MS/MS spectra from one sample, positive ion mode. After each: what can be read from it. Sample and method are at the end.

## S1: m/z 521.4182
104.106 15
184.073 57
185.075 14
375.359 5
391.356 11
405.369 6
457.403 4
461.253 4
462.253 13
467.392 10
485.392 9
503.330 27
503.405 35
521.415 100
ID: Precursor loses H2O to 503.405. Fragments with one fitting formula: 104.106 C5H14NO+. Formula: undetermined. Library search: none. Retention 1.6 min.

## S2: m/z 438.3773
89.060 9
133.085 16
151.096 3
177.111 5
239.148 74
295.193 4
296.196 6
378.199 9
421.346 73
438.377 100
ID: Ion formula probably C23H52NO6+. The call may need more than this one scan. (p = 0.69). Retention 2.2 min.
Peaks:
151.096 C6H15O4+
239.148 C10H23O6+ loss of C13H29N
438.377 C23H52NO6+ (precursor)
Chance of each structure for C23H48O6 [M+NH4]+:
2-[2-[2-[2-(2-tridecoxyethoxy)ethoxy]ethoxy]ethoxy]ethanol, CCCCCCCCCCCCCOCCOCCOCCOCCOCCO 0.17
not listed 0.83

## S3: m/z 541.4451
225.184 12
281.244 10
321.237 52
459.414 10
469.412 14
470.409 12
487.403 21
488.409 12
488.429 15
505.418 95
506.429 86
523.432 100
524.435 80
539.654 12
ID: Ion formula probably C32H61O6+. Retention 2.3 min.

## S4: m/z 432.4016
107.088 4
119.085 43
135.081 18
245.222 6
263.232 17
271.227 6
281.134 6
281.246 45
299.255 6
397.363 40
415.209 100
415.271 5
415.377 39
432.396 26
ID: Precursor loses H2O + NH3 to 397.363. Fragments with one fitting formula: 135.081 C9H11O+, 119.085 C9H11+. Formula: undetermined. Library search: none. Retention 2.9 min.

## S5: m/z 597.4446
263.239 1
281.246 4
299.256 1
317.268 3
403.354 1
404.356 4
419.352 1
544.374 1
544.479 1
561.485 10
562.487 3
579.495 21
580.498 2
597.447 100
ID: Ion formula probably C36H62NaO5+. Another ion of the same compound would help confirm this. Retention 2.8 min.

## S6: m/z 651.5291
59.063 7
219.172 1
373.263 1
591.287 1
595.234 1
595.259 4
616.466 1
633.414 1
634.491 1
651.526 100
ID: Ion formula C38H71N2O6+; adduct and structure open. Another ion of the same compound would help confirm this. Retention 2.0 min.

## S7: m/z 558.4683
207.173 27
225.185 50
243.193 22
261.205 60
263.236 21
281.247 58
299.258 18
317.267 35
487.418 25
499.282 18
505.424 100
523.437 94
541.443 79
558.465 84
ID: Precursor loses NH3 to 541.443. Candidate ion formulas, none certain: C32H64NO6+ (score 0.62, explains 81%). Top candidate: [M+NH4]+ of C32H60O6. Under C32H64NO6+: peaks explained: 541.443 C32H61O6+, 523.437 C32H59O5+, 505.424 C32H57O4+, 317.267 C18H37O4+, 299.258 C18H35O3+, 281.247 C18H33O2+, 263.236 C18H31O+, 261.205 C14H29O4+, 225.185 C14H25O2+, 207.173 C14H23O+. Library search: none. Retention 2.3 min.

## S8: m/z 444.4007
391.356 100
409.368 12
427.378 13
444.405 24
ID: Likely formula C26H50O4 ([M+NH4]+, ion C26H54NO4+). Class: Fatty Acyls. (p = 0.80). Retention 2.4 min.
Peaks:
391.356 C26H47O2+ loss of 2 H2O + NH3
409.368 C26H49O3+ loss of H2O + NH3
427.378 C26H51O4+ loss of NH3
444.405 C26H54NO4+ (precursor)

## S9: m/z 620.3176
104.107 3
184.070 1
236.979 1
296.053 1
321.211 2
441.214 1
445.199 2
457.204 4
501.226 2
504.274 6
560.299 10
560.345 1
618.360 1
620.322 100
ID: Precursor loses C2H4O2 to 560.299. Fragments with one fitting formula: 104.107 C5H14NO+. Formula: undetermined. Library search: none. Retention 1.8 min.

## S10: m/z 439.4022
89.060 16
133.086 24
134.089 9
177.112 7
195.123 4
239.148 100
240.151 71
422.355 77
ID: Fragments with one fitting formula: 133.086 C6H13O3+, 89.060 C4H9O2+. Formula: undetermined. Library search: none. Retention 2.1 min.

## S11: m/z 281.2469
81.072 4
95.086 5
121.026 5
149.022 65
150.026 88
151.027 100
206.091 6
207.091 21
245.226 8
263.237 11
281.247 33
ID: Precursor loses H2O to 263.237. Fragments with one fitting formula: 95.086 C7H11+. Formula: undetermined. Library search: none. Retention 2.9 min.

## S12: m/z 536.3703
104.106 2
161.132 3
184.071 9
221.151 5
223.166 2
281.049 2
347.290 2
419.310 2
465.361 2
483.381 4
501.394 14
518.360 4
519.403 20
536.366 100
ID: Precursor loses H2O to 518.360. Fragments with one fitting formula: 161.132 C12H17+, 104.106 C5H14NO+. Formula: undetermined. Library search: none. Retention 2.3 min.

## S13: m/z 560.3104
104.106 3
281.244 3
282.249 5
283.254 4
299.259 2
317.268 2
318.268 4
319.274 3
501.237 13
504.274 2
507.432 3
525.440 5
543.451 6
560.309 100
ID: Likely the lipid LPC 18:1 (C26H52NO7P, [M+K]+). (p = 0.72). Retention 1.9 min.
Peaks:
104.106 C5H14NO+
317.268 C18H37O4+
501.237 C23H43KO7P+ loss of C3H9N
560.309 C26H52KNO7P+ (precursor)

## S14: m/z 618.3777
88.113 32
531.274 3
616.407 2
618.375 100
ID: Fragments with one fitting formula: 88.113 C5H14N+. Candidate ion formulas, none certain: C38H52NO6+ (score 0.19, explains 76%). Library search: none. Retention 2.1 min.

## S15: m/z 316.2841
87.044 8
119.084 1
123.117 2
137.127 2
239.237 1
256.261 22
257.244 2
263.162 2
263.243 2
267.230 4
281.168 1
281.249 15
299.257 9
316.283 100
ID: Ion formula C18H38NO3+; adduct and structure open. Retention 2.0 min.

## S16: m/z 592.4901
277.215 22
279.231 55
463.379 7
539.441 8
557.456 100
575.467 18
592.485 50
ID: Ion formula probably C36H66NO5+. A better scan would help confirm this. (p = 0.73). Retention 1.8 min.
Peaks:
277.215 C18H29O2+
279.231 C18H31O2+
463.379 C29H51O4+ loss of C7H15NO
539.441 C36H59O3+ loss of 2 H2O + NH3
557.456 C36H61O4+ loss of H2O + NH3
575.467 C36H63O5+ loss of NH3

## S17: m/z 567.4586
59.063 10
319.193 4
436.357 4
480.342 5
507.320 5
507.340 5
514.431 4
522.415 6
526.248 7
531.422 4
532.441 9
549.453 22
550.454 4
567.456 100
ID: Ion formula probably C29H63N2O8+. Another ion of the same compound would help confirm this. Retention 2.0 min.

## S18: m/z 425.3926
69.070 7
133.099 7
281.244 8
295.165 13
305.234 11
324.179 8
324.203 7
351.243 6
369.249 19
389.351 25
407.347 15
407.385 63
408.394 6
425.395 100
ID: Fragments with one fitting formula: 69.070 C5H9+. Formula: undetermined. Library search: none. Retention 2.7 min.

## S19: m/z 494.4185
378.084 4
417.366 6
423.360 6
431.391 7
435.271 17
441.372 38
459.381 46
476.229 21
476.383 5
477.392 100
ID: Precursor loses NH3 to 477.392, H2O + NH3 to 459.381. Candidate ion formulas, none certain: C30H56NO4+ (score 0.86, explains 51%). Top candidate: [M+NH4]+ of C30H52O4. Under C30H56NO4+: assigned ions: 477.392 C30H53O4+, 459.381 C30H51O3+, 441.372 C30H49O2+, 423.360 C30H47O+. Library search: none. Retention 2.8 min.

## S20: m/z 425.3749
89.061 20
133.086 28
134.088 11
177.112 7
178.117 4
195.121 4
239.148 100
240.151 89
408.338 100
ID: Fragments with one fitting formula: 133.086 C6H13O3+, 89.061 C4H9O2+. Formula: undetermined. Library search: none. Retention 1.7 min.

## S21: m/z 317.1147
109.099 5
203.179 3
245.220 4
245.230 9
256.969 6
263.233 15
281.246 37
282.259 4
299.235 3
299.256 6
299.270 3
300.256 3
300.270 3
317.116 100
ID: Formula: undetermined. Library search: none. Retention 2.3 min.

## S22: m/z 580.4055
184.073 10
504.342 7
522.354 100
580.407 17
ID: Formula: undetermined. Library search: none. Retention 1.8 min.

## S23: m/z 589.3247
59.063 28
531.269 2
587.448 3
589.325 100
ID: Ion formula probably C35H45N2O6+. Another ion of the same compound would help confirm this. Retention 2.2 min.

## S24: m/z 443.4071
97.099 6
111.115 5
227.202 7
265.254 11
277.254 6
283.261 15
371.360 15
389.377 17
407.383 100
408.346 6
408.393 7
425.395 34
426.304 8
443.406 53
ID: Ion formula probably C27H55O4+. A better scan would help confirm this. Retention 2.9 min.

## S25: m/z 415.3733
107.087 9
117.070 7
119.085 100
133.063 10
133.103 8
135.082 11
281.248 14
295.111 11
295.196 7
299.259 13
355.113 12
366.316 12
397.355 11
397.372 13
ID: Fragments with one fitting formula: 119.085 C9H11+, 117.070 C9H9+. Formula: undetermined. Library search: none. Retention 2.8 min.

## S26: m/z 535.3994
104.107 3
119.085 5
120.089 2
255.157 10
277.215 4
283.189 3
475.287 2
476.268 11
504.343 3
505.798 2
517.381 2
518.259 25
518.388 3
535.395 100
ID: Fragments with one fitting formula: 119.085 C9H11+, 104.107 C5H14NO+. Formula: undetermined. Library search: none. Retention 2.0 min.

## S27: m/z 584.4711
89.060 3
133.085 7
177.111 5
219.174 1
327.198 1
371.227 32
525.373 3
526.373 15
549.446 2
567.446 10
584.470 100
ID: Tentatively CCCCCCCCCCCCCCOCCOCCOCCOCCOCCOCCOCCOCCO or a related isomer (C30H62O9, [M+NH4]+). (p = 0.51). Retention 2.4 min.
Peaks:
89.060 C4H9O2+
133.085 C6H13O3+
177.111 C8H17O4+
219.174 C15H23O+
371.227 C16H35O9+
567.446 C30H63O9+ loss of NH3
584.470 C30H66NO9+ (precursor)
Chance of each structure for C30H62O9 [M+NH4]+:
CCCCCCCCCCCCCCOCCOCCOCCOCCOCCOCCOCCOCCO 0.39
CCCCCCCCCCCCC(C)OCCOCCOCCOCCOCCOCCOCCOCCO (in silico) 0.05
not listed 0.56

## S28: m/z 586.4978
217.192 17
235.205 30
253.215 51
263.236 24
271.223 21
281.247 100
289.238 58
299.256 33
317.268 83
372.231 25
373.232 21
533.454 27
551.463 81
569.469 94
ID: Precursor loses NH3 to 569.469, H2O + NH3 to 551.463. Formula: undetermined. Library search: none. Retention 2.4 min.

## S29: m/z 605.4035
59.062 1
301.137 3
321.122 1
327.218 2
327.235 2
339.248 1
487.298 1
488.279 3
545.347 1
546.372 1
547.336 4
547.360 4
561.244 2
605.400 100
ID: Ion formula probably C30H62KO9+. Another ion of the same compound would help confirm this. Retention 2.4 min.

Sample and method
Organism or sample type: Homo sapiens
Study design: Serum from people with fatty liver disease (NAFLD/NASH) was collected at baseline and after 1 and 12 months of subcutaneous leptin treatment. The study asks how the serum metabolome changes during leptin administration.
Method: positive mode QTOF
Time: 12 months
Clinical group: fatty liver disease (NAFLD)
Treatment: subcutaneous leptin
Material: serum
Study: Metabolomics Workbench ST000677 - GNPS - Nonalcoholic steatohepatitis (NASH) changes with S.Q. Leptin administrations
Tags: Metabolomics Workbench, ST000677, MS analysis
